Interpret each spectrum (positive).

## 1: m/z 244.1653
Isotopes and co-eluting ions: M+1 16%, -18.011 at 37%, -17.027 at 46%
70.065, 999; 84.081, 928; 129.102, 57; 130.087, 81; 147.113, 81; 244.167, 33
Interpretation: Tentatively Lysylproline, NCCCCC(N)C(=O)N1CCCC1C(=O)O or a related isomer (C11H21N3O3, [M+H]+). tR 780 s. Energy setting: 50.
Fragment ions: 70.065 C4H8N+ (C7H14N2O3 lost); 84.081 C5H10N+ (C6H12N2O3 lost); 129.102 C6H13N2O+ (C5H9NO2 lost); 130.087 C6H12NO2+ (C5H10N2O lost); 147.113 C6H15N2O2+ (C5H7NO lost); 244.167 precursor
Possible structures for C11H21N3O3 [M+H]+ (probability): 17% Lysylproline, NCCCCC(N)C(=O)N1CCCC1C(=O)O; 14% prolyllysine, NCCCCC(NC(=O)C1CCCN1)C(=O)O; 69% other

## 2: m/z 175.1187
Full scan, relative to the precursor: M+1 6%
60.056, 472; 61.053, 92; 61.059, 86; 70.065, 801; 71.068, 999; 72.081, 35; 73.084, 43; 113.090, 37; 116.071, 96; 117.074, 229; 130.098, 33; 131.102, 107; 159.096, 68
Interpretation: Ion formula C6H15N4O2+; adduct and structure open. Much of the strong signal is not assigned to this ion. tR 780 s. Energy setting: 50.

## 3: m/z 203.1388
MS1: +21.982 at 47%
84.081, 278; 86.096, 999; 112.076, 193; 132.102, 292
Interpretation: Likely formula C9H18N2O3 ([M+H]+, ion C9H19N2O3+). Class: Carboxylic acids and derivatives. tR 781 s. Energy setting: 50.
Fragment ions: 84.081 C5H10N+ (C4H9NO3 lost); 86.096 C5H12N+ (C4H7NO3 lost); 112.076 C6H10NO+ (C3H9NO2 lost); 132.102 C6H14NO2+ (C3H5NO lost)
Possible structures for C9H18N2O3 [M+H]+ (probability): 42% Ala-Ile, CCC(C)C(NC(=O)C(C)N)C(=O)O; 5% Ala-Leu, CC(C)CC(NC(=O)C(C)N)C(=O)O; 5% H-Beta-Ala-Leu-OH, CC(C)CC(NC(=O)CCN)C(=O)O; 48% other

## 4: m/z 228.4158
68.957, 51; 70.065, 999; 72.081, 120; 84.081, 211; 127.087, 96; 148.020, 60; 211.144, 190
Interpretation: No formula scored well. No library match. tR 781 s. Energy setting: 50.

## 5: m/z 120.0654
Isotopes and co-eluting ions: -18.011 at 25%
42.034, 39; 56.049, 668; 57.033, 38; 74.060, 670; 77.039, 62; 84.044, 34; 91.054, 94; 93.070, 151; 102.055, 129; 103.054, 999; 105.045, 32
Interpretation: Ion formula C4H10NO3+; adduct and structure open. Class: Carboxylic acids and derivatives. tR 782 s. Energy setting: 50.
Fragment ions: 56.049 C3H6N+ (CH2O2 + H2O lost); 74.060 C3H8NO+ (CH2O2 lost); 102.055 C4H8NO2+ (H2O lost)

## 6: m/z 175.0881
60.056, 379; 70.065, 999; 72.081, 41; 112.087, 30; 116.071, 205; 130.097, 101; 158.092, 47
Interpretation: By mass alone: 70.065 C4H8N+. Commonly read as 70.065 (proline immonium), though other structures fit. No formula scored well. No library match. The spectrum may be mixed. tR 782 s. Energy setting: 50.

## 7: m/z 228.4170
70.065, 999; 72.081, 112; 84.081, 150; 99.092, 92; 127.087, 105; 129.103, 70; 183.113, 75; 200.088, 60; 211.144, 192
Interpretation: No formula scored well. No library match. The spectrum may be mixed. tR 782 s. Energy setting: 50.

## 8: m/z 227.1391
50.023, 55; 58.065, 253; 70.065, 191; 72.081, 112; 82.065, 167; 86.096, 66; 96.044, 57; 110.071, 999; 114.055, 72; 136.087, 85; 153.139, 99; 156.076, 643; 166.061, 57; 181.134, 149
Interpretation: Likely formula C11H18N2O3 ([M+H]+, ion C11H19N2O3+). The spectrum may be mixed. tR 782 s. Energy setting: 50.

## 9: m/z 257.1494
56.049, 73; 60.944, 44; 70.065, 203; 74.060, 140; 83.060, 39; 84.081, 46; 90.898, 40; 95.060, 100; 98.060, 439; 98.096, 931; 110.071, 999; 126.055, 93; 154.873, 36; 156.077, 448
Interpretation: Tentative composition C12H21N2O4+. A better scan would help confirm this. The spectrum may be mixed. tR 782 s. Energy setting: 50.
Fragment ions: 56.049 C3H6N+; 70.065 C4H8N+ (C8H13NO4 lost); 74.060 C3H8NO+ (C9H13NO3 lost); 84.081 C5H10N+ (C7H11NO4 lost); 95.060 C5H7N2+ (C7H14O4 lost); 98.060 C5H8NO+ (C7H13NO3 lost); 98.096 C6H12N+ (C6H9NO4 lost); 126.055 C6H8NO2+ (C6H13NO2 lost)

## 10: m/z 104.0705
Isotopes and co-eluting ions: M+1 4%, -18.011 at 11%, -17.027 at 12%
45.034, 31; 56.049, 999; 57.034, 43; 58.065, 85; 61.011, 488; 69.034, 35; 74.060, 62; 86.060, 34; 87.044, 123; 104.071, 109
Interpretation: Likely formula C4H9NO2 ([M+H]+, ion C4H10NO2+). tR 782 s. Energy setting: 50.
Fragment ions: 56.049 C3H6N+ (CH4O2 lost); 57.034 C3H5O+ (CH5NO lost); 58.065 C3H8N+ (CH2O2 lost); 74.060 C3H8NO+ (CH2O lost); 87.044 C4H7O2+ (NH3 lost); 104.071 precursor
Possible structures for C4H9NO2 [M+H]+ (probability): 11% (3-aminooxetan-3-yl)methanol, NC1(CO)COC1; 89% other

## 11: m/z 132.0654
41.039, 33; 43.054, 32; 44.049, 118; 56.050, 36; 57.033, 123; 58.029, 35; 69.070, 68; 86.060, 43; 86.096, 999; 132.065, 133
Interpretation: Ion formula C5H10NO3+; adduct and structure open. Much of the strong signal is not assigned to this ion. The spectrum may be mixed. tR 782 s. Energy setting: 50.

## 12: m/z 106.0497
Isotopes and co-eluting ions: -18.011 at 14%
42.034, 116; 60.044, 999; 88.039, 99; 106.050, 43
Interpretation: [M+H]+ of C3H7NO3, probably SERINE, NC(CO)C(=O)O. tR 782 s. Energy setting: 50.
Fragment ions: 42.034 C2H4N+ (CH2O2 + H2O lost); 60.044 C2H6NO+ (CH2O2 lost); 88.039 C3H6NO2+ (H2O lost); 106.050 precursor
Possible structures for C3H7NO3 [M+H]+ (probability): 72% SERINE, NC(CO)C(=O)O; 28% other

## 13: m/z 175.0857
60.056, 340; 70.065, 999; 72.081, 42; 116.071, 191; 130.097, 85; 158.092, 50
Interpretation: By mass alone: 116.071 C5H10NO2+, 70.065 C4H8N+. Commonly read as 70.065 (proline immonium), though other structures fit. No formula scored well. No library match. The spectrum may be mixed. tR 783 s. Energy setting: 50.

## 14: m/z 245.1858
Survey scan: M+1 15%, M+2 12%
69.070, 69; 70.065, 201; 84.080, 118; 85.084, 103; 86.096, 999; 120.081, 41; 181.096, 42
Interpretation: Tentatively H-Leu-Ile-OH, CCC(C)C(NC(=O)C(N)CC(C)C)C(=O)O or a related isomer (C12H24N2O3, [M+H]+). tR 783 s. Energy setting: 50.
Fragment ions: 69.070 C5H9+ (C7H16N2O3 lost); 70.065 C4H8N+ (C8H17NO3 lost); 84.080 C5H10N+ (C7H15NO3 lost); 86.096 C5H12N+ (C7H13NO3 lost); 120.081 C8H10N+ (C4H15NO3 lost)

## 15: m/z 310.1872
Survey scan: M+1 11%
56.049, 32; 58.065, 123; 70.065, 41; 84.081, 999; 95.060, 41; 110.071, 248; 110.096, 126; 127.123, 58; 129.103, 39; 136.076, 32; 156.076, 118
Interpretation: Formula candidates: C14H24N5O3+ (score 0.86, explains 85%). The first would be C14H23N5O3 as [M+H]+. Under C14H24N5O3+: assigned ions: 156.076 C6H10N3O2+, 127.123 C7H15N2+, 110.096 C7H12N+, 110.071 C5H8N3+, 95.060 C5H7N2+, 84.081 C5H10N+, 70.065 C4H8N+, 58.065 C3H8N+. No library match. tR 783 s. Energy setting: 50.

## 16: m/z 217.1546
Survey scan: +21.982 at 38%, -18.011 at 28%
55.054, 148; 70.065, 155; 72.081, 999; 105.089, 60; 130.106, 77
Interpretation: Likely formula C10H20N2O3 ([M+H]+, ion C10H21N2O3+). tR 784 s. Energy setting: 50.
Fragment ions: 55.054 C4H7+ (C6H14N2O3 lost); 70.065 C4H8N+ (C6H13NO3 lost); 72.081 C4H10N+ (C6H11NO3 lost)
Possible structures for C10H20N2O3 [M+H]+ (probability): 46% Valylvaline, CC(C)C(N)C(=O)NC(C(=O)O)C(C)C; 54% other

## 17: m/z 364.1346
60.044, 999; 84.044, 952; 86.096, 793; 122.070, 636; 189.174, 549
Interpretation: Tentatively Ser-Glu-Glu, NC(CO)C(=O)NC(CCC(=O)O)C(=O)NC(CCC(=O)O)C(=O)O or a related isomer (C13H21N3O9, [M+H]+). A better scan would help confirm this. tR 784 s. Energy setting: 50.
Fragment ions: 60.044 C2H6NO+; 84.044 C4H6NO+; 86.096 C5H12N+
Possible structures for C13H21N3O9 [M+H]+ (probability): 58% Ser-Glu-Glu, NC(CO)C(=O)NC(CCC(=O)O)C(=O)NC(CCC(=O)O)C(=O)O; 42% other

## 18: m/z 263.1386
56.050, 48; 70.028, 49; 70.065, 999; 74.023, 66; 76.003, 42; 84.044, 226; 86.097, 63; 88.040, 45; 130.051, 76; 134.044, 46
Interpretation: By mass alone: 86.097 C5H12N+, 84.044 C4H6NO+, 74.023 C2H4NO2+, 70.065 C4H8N+. Commonly read as 84.044 (glutamate or glutamine fragment), 70.065 (proline immonium), though other structures fit. No formula scored well. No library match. The spectrum may be mixed. tR 784 s. Energy setting: 50.

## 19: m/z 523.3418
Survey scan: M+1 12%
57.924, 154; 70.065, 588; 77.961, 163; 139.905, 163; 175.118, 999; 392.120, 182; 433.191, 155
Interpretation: By mass alone: 70.065 C4H8N+. Commonly read as 70.065 (proline immonium), though other structures fit. Formula candidates: C27H48N4O4P+ (score 0.19, explains 47%). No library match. tR 784 s. Energy setting: 50.

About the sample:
Source: Escherichia coli
Acquired on: Thermo Orbitrap Exploris 240
Run details: dose: 4x MIC; time: 0 h; strain: clinical isolate; material: culture supernatant
Project: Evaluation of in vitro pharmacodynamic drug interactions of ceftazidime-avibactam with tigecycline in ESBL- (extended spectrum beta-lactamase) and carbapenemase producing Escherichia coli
